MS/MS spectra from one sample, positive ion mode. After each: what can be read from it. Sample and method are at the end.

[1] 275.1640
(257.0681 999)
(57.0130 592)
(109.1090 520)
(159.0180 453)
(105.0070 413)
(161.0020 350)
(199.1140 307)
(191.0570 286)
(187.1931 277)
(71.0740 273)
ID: No confident formula. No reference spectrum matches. RT 0.1 min.

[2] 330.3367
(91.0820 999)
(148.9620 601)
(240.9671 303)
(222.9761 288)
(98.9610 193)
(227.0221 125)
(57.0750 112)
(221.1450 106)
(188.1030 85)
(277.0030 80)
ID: Best ion formula, uncertain: C20H44NO2+. Some main peaks are unassigned, so the spectrum may be mixed. RT 0.1 min.

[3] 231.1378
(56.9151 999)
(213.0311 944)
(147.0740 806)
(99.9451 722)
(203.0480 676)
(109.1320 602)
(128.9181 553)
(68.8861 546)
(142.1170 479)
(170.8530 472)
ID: Best ion formula, uncertain: C15H19O2+. Another ion of the same compound would help confirm this. RT 0.1 min.

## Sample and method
Source: Homo sapiens
Acquired on: Orbitrap Eclipse
Study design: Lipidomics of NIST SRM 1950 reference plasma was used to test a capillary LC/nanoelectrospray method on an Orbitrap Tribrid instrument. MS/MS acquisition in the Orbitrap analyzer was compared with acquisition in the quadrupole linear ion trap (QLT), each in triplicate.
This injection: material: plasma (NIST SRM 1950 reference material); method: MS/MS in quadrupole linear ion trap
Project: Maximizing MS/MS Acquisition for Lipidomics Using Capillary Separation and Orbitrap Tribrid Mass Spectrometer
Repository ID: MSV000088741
